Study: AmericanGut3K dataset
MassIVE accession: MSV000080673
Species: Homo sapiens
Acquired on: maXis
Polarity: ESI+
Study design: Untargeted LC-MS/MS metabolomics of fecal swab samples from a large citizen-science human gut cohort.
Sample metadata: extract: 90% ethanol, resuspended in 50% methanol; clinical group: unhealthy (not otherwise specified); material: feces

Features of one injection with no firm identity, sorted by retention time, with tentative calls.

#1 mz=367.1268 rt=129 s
83.051; 329
129.102; 335
166.084; 784 "C9H12NO2+"
189.042; 545
201.086; 290
207.054; 522 "C13H7N2O+"
219.147; 471
225.059; 375
231.057; 329
233.066; 920
247.154; 324
251.078; 1613 "C15H11N2O2+"
251.147; 403
272.111; 284
277.093; 1584 "C17H13N2O2+"
278.096; 346
321.120; 10000 "C19H17N2O3+"
322.128; 1329
323.132; 290
328.082; 301
365.129; 488
365.202; 591
Call: Tentative composition C20H19N2O5+. A better scan would help confirm this.

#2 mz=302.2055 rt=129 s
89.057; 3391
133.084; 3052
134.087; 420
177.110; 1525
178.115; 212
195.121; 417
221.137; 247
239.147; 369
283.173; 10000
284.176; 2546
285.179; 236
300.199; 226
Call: Reads as magnesium adduct ion (MgC16H31O2Na+).

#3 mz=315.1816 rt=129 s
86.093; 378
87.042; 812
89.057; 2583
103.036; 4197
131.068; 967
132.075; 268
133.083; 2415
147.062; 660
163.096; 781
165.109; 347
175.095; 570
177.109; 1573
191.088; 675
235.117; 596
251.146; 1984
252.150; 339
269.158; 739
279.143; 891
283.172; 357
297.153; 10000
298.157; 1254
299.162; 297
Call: Reads as magnesium adduct ion (MgC15H31O3S+).

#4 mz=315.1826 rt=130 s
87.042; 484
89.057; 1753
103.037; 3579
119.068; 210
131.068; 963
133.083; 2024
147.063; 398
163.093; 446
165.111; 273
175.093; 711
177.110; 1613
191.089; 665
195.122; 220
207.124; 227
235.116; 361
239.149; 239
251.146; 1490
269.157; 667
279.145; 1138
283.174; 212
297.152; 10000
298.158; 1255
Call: Reads as magnesium adduct ion (MgC15H31O3S+).

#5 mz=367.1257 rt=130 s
109.101; 387
116.071; 529 "C5H10NO2+"
120.079; 1373 "C8H10N+"
156.020; 356
166.084; 610 "C9H12NO2+"
173.089; 651
185.073; 366
201.088; 661 "C13H13O2+"
215.053; 549
225.067; 580
233.065; 926
247.143; 641
251.077; 2146
251.149; 488
252.088; 366
277.091; 2228
314.979; 366
321.120; 10000 "C19H17N2O3+"
322.120; 580
348.150; 376
365.174; 1292
365.227; 437
Call: Ion C20H19N2O5+, likely [M+H]+ of C20H18N2O5; structure open. A better scan would help confirm this.

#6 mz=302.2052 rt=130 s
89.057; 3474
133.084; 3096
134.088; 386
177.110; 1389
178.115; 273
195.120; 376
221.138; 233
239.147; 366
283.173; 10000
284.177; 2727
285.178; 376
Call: Reads as magnesium adduct ion (MgC16H31O2Na+).

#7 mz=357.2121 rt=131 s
86.093; 1577
116.069; 8643 "C5H10NO2+"
117.067; 1324 "C9H9+"
129.063; 3691
139.073; 1072
196.143; 5361 "C10H18N3O+"
197.126; 5488 "C10H17N2O2+"
210.093; 1451
214.150; 5586
224.140; 2051 "C11H18N3O2+"
225.118; 1545 "C6H17N4O5+"
225.138; 1577 "C15H17N2+"
229.152; 2935 "C11H21N2O3+"
242.147; 10000 "C11H20N3O3+"
243.134; 1230
272.136; 1483 "C15H18N3O2+"
311.102; 1104
321.116; 2019
339.204; 4006
340.189; 2935
352.100; 1356
355.241; 1356
Call: Tentative composition C16H29N4O5+.
Structure candidates for C16H28N4O5 [M+H]+, most likely first: 15% Gln-Ile-Pro, CCC(C)C(NC(=O)C(N)CCC(N)=O)C(=O)N1CCCC1C(=O)O | 8% Gln-Leu-Pro, CC(C)CC(NC(=O)C(N)CCC(N)=O)C(=O)N1CCCC1C(=O)O | 77% none of these

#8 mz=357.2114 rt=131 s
87.042; 935 "C4H7O2+"
116.068; 10000
143.118; 1385 "C7H15N2O+"
187.102; 1185
189.121; 1085 "C8H17N2O3+"
196.143; 3723 "C10H18N3O+"
197.127; 4758 "C10H17N2O2+"
198.131; 935
214.151; 3757 "C10H20N3O2+"
224.135; 3171
225.121; 1135 "C11H17N2O3+"
227.170; 1152
229.153; 1353 "C11H21N2O3+"
230.092; 901
242.148; 8481 "C11H20N3O3+"
243.140; 1152
307.168; 968
323.167; 1353 "C15H23N4O4+"
339.204; 4458
340.180; 1418
341.188; 851
357.213; 3289 "C16H29N4O5+ precursor"
Call: Composition C16H29N4O5+; not identified further. A better scan would help confirm this.
Structure candidates, most likely first: 14% Glu-Lys-Val, CC(C)C(NC(=O)C(CCCCN)NC(=O)C(N)CCC(=O)O)C(=O)O as [M+H-H2O]+ | 9% CC(C)C(NC(=O)C(CCCCN)NC(=O)C1CCC(=O)N1)C(=O)O as [M+H]+ (in silico) | 77% none of these

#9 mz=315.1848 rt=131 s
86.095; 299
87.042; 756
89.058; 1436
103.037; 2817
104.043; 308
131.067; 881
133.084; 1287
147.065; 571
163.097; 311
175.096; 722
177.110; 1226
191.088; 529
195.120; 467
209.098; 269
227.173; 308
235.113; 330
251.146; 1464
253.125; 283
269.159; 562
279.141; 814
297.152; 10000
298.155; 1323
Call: Reads as magnesium adduct ion (MgC15H31O3S+).

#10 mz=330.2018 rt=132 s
84.041; 850
87.055; 1343 "C3H7N2O+"
103.036; 4451
116.069; 8950 "C5H10NO2+"
117.070; 1521
143.116; 1074 "C7H15N2O+"
147.061; 1744
149.054; 1096 "C4H9N2O4+"
150.066; 828 "C7H8N3O+"
187.144; 10000 "C9H19N2O2+"
188.147; 1343
191.090; 3379 "C8H15O5+"
215.136; 7407 "C10H19N2O3+"
217.101; 895
229.159; 1074
253.121; 1163
265.121; 1924
267.135; 1074 "C13H19N2O4+"
275.103; 1790
311.133; 2998
313.174; 984 "C15H25N2O5+"
328.159; 1677
Call: Tentative composition C15H28N3O5+. A better scan would help confirm this.
Structure candidates for C15H27N3O5 [M+H]+, most likely first: 19% Ile-Pro-Thr, CCC(C)C(N)C(=O)N1CCCC1C(=O)NC(C(=O)O)C(C)O | 7% Leu-Pro-Thr, CC(C)CC(N)C(=O)N1CCCC1C(=O)NC(C(=O)O)C(C)O | 3% CCC(C)C(N)C(=O)N1CCCC1C(=O)NC(CO)C(=O)OC (in silico) | 71% none of these

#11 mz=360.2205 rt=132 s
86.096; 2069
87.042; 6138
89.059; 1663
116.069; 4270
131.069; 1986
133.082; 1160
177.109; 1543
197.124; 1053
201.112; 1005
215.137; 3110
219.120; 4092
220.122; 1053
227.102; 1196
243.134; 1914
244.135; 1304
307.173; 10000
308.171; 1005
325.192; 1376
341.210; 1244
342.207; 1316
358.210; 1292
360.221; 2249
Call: Losses from the precursor: H2O to 342.207. Fragments with one fitting formula: 116.069 C5H10NO2+, 89.059 C4H9O2+, 87.042 C4H7O2+, 86.096 C5H12N+. Often a marker: 89.059 (polyethylene glycol unit), 86.096 (leucine or isoleucine immonium); isomers are possible. No confident formula. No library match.

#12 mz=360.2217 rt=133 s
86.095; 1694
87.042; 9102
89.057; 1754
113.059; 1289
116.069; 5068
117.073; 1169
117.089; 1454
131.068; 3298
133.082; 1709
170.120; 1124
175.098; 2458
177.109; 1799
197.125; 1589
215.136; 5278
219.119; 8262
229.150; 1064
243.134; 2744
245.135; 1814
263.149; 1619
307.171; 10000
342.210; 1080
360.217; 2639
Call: Losses from the precursor: H2O to 342.210. Fragments with one fitting formula: 116.069 C5H10NO2+, 87.042 C4H7O2+, 86.095 C5H12N+. Often a marker: 86.095 (leucine or isoleucine immonium); isomers are possible. No confident formula. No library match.

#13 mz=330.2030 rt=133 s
86.094; 2139 "C5H12N+"
87.043; 3555 "C4H7O2+"
98.095; 994 "C6H12N+"
116.067; 8794
130.084; 1385 "C6H12NO2+"
132.081; 1115 "C9H10N+"
133.076; 1265
142.118; 2260
175.096; 1054 "C8H15O4+"
187.144; 10000 "C9H19N2O2+"
213.158; 1445 "C11H21N2O2+"
215.139; 7803 "C10H19N2O3+"
218.077; 1445 "C7H12N3O5+"
245.091; 1054
265.144; 1024
266.129; 1326
282.057; 1295
283.178; 1687
311.126; 2500
313.143; 1085
314.813; 1054
320.191; 1144
Call: Tentative composition C15H28N3O5+. A better scan would help confirm this.
Structure candidates for C15H27N3O5 [M+H]+, most likely first: 19% Ile-Pro-Thr, CCC(C)C(N)C(=O)N1CCCC1C(=O)NC(C(=O)O)C(C)O | 7% Leu-Pro-Thr, CC(C)CC(N)C(=O)N1CCCC1C(=O)NC(C(=O)O)C(C)O | 3% CCC(C)C(N)C(=O)N1CCCC1C(=O)NC(CO)C(=O)OC (in silico) | 71% none of these

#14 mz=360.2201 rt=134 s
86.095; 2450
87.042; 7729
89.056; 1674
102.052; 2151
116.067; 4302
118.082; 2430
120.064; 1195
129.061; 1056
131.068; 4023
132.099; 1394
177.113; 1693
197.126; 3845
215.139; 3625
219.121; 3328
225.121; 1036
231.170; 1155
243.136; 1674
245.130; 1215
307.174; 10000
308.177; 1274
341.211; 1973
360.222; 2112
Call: Fragments with one fitting formula: 120.064 C4H10NO3+, 87.042 C4H7O2+, 86.095 C5H12N+. Often a marker: 86.095 (leucine or isoleucine immonium); isomers are possible. No confident formula. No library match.

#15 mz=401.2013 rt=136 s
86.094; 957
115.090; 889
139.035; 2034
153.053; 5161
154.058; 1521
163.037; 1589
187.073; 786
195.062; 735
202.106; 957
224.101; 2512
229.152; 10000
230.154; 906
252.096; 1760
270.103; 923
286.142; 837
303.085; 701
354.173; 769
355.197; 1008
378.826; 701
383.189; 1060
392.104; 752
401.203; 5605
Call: Losses from the precursor: H2O to 383.189, CH2O2 to 355.197. No confident formula. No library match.

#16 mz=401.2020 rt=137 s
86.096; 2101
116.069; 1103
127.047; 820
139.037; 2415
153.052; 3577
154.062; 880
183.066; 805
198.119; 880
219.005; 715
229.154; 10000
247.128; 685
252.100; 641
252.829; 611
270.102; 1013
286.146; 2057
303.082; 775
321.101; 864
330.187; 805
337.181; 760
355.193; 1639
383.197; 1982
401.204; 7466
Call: Losses from the precursor: CH2O2 to 355.193. Fragments with one fitting formula: 116.069 C5H10NO2+, 86.096 C5H12N+. Often a marker: 86.096 (leucine or isoleucine immonium); isomers are possible. No confident formula. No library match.

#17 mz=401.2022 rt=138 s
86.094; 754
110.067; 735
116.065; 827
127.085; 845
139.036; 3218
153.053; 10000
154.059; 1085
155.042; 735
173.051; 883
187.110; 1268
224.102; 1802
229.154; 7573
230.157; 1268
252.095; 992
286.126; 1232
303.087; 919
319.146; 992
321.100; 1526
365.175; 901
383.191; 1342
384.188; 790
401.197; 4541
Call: Losses from the precursor: H2O to 383.191. Fragments with one fitting formula: 86.094 C5H12N+. No confident formula. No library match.

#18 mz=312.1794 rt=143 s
87.041; 392
98.080; 259
102.055; 259
138.083; 296
147.050; 252
152.043; 363
157.124; 244
166.084; 414 "C9H12NO2+"
167.069; 10000 "C9H11O3+"
168.067; 800
169.059; 244
169.132; 303
170.056; 244
236.100; 318
243.089; 259
253.103; 955 "C13H17O5+"
283.942; 274
290.052; 289
299.114; 281
303.163; 252
310.213; 318
312.178; 9839 "C16H26NO5+ precursor"
Call: Tentative composition C16H26NO5+. A better scan would help confirm this.

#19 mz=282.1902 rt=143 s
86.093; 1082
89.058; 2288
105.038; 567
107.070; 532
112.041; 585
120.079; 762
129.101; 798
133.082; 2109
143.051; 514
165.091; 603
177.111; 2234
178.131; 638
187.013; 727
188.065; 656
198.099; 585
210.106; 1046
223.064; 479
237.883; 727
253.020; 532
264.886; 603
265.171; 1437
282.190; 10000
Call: Tentative composition C12H28NO6+.

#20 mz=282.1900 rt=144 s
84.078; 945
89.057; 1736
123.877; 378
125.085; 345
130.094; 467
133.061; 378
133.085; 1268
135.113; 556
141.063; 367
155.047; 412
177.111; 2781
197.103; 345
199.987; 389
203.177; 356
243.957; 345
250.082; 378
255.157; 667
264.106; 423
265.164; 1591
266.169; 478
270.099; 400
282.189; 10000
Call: Composition C12H28NO6+; not identified further. A better scan would help confirm this.

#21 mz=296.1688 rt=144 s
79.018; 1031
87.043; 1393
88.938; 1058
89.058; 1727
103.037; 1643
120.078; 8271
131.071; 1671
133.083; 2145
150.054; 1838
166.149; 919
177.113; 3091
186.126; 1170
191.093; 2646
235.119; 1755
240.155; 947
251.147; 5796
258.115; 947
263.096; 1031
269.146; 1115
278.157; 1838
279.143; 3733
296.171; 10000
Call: Losses from the precursor: NH3 to 279.143, H2O to 278.157, CH3NO to 251.147. Formula candidates: C12H26NO7+ 0.66. Under C12H26NO7+: main product ions: 279.143 C12H23O7+, 278.157 C12H24NO6+, 251.147 C11H23O6+, 150.054 C8H8NO2+, 120.078 C8H10N+, 103.037 C4H7O3+, 89.058 C4H9O2+, 87.043 C4H7O2+, 79.018 C5H3O+. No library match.

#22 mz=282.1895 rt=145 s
86.094; 939 "C5H12N+"
89.058; 5327 "C4H9O2+"
113.023; 980 "C5H5O3+"
131.033; 714 "C5H7O4+"
131.073; 1041
133.084; 3838
136.074; 653 "C8H10NO+"
153.128; 735 "C10H17O+"
161.064; 776
162.096; 673
177.111; 3694 "C8H17O4+"
178.113; 1367
189.077; 714
199.111; 694
211.069; 878
231.110; 857
235.145; 735
240.098; 755
247.044; 755
265.163; 5508 "C12H25O6+"
275.820; 959
282.189; 10000 "C12H28NO6+ precursor"
Call: Composition C12H28NO6+; not identified further. A better scan would help confirm this.
